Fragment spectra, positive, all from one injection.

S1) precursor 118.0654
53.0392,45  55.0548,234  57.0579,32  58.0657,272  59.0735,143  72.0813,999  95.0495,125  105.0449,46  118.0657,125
Composition C8H8N+; not identified further. Some main peaks are unassigned, so the spectrum may be mixed. The spectrum may be mixed. Observed at 221 s. CE 57.

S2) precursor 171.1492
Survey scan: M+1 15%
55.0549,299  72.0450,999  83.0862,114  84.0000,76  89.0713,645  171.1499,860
[M+H]+ of C9H18N2O; best candidate, uncertain: 3-Cyclohexyl-1,1-dimethylurea, CN(C)C(=O)NC1CCCCC1. Observed at 222 s. CE 57.
Assigned peaks: 171.1499 precursor; 89.0713 C3H9N2O+ (C6H10 lost); 83.0862 C6H11+ (C3H8N2O lost); 72.0450 C3H6NO+ (C6H13N lost); 55.0549 C4H7+
Candidates for C9H18N2O [M+H]+, with the chance of each: 3-Cyclohexyl-1,1-dimethylurea, CN(C)C(=O)NC1CCCCC1 52%; something else 48%

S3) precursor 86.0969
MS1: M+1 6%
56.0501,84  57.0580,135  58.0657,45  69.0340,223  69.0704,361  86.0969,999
Ion C5H12N+, likely [M+H]+ of C5H11N; structure open. Observed at 222 s. CE 57.
Assigned peaks: 86.0969 precursor; 69.0704 C5H9+ (NH3 lost); 58.0657 C3H8N+ (C2H4 lost); 56.0501 C3H6N+ (C2H6 lost)
Candidates for C5H11N [M+H]+, with the chance of each: Piperidine, C1CCNCC1 39%; 3-methylbutan-1-imine, CC(C)CC=N 10%; 2-methylbutan-1-imine, CCC(C)C=N 4%; something else 47%

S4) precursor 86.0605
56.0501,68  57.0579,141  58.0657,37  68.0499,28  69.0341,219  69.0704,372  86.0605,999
Ion C4H8NO+, likely [M+H]+ of C4H7NO; structure open. The spectrum may be mixed. Observed at 222 s. CE 57.
Assigned peaks: 86.0605 precursor; 69.0341 C4H5O+ (NH3 lost); 68.0499 C4H6N+ (H2O lost); 58.0657 C3H8N+ (CO lost); 56.0501 C3H6N+ (CH2O lost)
Candidates, with the chance of each: 2-Pyrrolidinone, OC1=NCCC1 as [M+H]+ 12%; gamma-Aminobutyric acid, NCCCC(=O)O as [M+H-H2O]+ 4%; something else 84%

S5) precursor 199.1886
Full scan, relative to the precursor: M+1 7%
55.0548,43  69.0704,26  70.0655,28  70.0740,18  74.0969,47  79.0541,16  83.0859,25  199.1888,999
[M+H]+ of C12H23NO, probably Azacyclotridecan-2-one, O=C1CCCCCCCCCCCN1. The selected precursor is its M+1 isotope peak. Observed at 223 s. CE 57.

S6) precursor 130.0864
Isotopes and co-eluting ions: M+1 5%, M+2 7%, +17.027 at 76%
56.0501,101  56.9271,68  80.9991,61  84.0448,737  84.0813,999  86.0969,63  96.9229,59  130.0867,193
[M+H]+ of C6H11NO2; best candidate, uncertain: Pipecolic acid, O=C(O)C1CCCCN1. Observed at 223 s. CE 57.
Assigned peaks: 130.0867 precursor; 86.0969 C5H12N+ (CO2 lost); 84.0813 C5H10N+ (CH2O2 lost); 84.0448 C4H6NO+ (C2H6O lost); 56.0501 C3H6N+ (C3H6O2 lost)
Candidates for C6H11NO2 [M+H]+, with the chance of each: Pipecolic acid, O=C(O)C1CCCCN1 69%; something else 31%

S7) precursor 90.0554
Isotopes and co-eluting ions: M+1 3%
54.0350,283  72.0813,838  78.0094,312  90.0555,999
Composition C3H8NO2+; not identified further. This scan alone may not settle the call. Observed at 223 s. CE 57.

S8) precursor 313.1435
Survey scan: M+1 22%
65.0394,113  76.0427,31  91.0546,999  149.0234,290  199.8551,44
[M+H]+ of C19H20O4; probably Benzyl butyl phthalate, CCCCOC(=O)c1ccccc1C(=O)OCc1ccccc1 or a near isomer. Observed at 224 s. CE 57.
Assigned peaks: 149.0234 C8H5O3+; 91.0546 C7H7+; 65.0394 C5H5+
Candidates for C19H20O4 [M+H]+, with the chance of each: Benzyl butyl phthalate, CCCCOC(=O)c1ccccc1C(=O)OCc1ccccc1 85%; something else 15%

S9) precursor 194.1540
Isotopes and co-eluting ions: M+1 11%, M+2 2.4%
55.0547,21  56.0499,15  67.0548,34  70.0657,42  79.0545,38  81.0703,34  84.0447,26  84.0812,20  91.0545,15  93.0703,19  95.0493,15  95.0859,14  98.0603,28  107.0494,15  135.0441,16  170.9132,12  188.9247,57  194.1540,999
Composition C12H20NO+; not identified further. Observed at 224 s. CE 57.
Assigned peaks: 194.1540 precursor; 107.0494 C7H7O+ (C5H13N lost); 98.0603 C5H8NO+ (C7H12 lost); 95.0859 C7H11+ (C5H9NO lost); 95.0493 C6H7O+ (C6H13N lost); 93.0703 C7H9+; 91.0545 C7H7+; 84.0812 C5H10N+; 84.0447 C4H6NO+; 81.0703 C6H9+; 79.0545 C6H7+; 70.0657 C4H8N+; 67.0548 C5H7+; 56.0499 C3H6N+; 55.0547 C4H7+

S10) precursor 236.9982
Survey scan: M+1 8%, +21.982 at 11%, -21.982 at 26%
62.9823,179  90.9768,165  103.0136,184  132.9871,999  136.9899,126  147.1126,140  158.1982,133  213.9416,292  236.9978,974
Reads as inorganic or metal-containing ion. Observed at 224 s. CE 57.

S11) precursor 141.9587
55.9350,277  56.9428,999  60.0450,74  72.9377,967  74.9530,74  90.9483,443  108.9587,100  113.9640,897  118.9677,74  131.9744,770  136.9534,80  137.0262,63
Reads as inorganic or metal-containing ion. Observed at 225 s. CE 57.

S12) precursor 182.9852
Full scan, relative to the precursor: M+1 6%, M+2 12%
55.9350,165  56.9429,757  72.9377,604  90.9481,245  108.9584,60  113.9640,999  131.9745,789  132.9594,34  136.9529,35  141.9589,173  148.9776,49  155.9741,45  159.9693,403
Reads as inorganic or metal-containing ion. Observed at 226 s. CE 57.

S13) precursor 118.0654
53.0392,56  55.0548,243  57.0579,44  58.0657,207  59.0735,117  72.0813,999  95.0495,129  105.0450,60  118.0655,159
Composition C8H8N+; not identified further. Some main peaks are unassigned, so the spectrum may be mixed. The spectrum may be mixed. Observed at 226 s. CE 57.

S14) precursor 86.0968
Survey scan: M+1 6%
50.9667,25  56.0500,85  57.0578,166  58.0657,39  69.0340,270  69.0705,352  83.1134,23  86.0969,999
Ion C5H12N+, likely [M+H]+ of C5H11N; structure open. Observed at 226 s. CE 57.
Assigned peaks: 86.0969 precursor; 69.0705 C5H9+ (NH3 lost); 58.0657 C3H8N+ (C2H4 lost); 56.0500 C3H6N+ (C2H6 lost)
Candidates for C5H11N [M+H]+, with the chance of each: pentan-2-imine, CCCC(C)=N 15%; Piperidine, C1CCNCC1 10%; something else 75%

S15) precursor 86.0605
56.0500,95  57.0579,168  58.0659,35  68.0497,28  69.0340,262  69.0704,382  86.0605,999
Ion C4H8NO+, likely [M+H]+ of C4H7NO; structure open. The spectrum may be mixed. Observed at 227 s. CE 57.
Assigned peaks: 86.0605 precursor; 69.0340 C4H5O+ (NH3 lost); 68.0497 C4H6N+ (H2O lost); 58.0659 C3H8N+ (CO lost); 56.0500 C3H6N+ (CH2O lost)
Candidates, with the chance of each: 2-Pyrrolidinone, OC1=NCCC1 as [M+H]+ 12%; gamma-Aminobutyric acid, NCCCC(=O)O as [M+H-H2O]+ 4%; something else 84%

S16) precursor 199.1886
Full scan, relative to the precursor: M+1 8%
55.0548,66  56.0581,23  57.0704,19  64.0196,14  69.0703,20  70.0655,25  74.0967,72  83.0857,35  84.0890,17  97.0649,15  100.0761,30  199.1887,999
[M+H]+ of C12H23NO, probably Azacyclotridecan-2-one, O=C1CCCCCCCCCCCN1. The selected precursor is its M+1 isotope peak. Observed at 227 s. CE 57.

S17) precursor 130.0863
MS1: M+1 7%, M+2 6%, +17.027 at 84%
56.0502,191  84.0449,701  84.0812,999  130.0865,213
[M+H]+ of C6H11NO2; best candidate, uncertain: Pipecolic acid, O=C(O)C1CCCCN1. Observed at 228 s. CE 57.
Assigned peaks: 130.0865 precursor; 84.0812 C5H10N+ (CH2O2 lost); 84.0449 C4H6NO+ (C2H6O lost); 56.0502 C3H6N+ (C3H6O2 lost)
Candidates for C6H11NO2 [M+H]+, with the chance of each: Pipecolic acid, O=C(O)C1CCCCN1 70%; something else 30%

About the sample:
Instrument: Thermo Q Exactive HF hybrid Orbitrap
Material: bacterial growth medium
Run type: medium control
Medium: Brain Heart Infusion
Treatment: Enalaprilmaleate
Dose: 20 µM
Sample metadata: sample source: bacterial growth media
Dataset: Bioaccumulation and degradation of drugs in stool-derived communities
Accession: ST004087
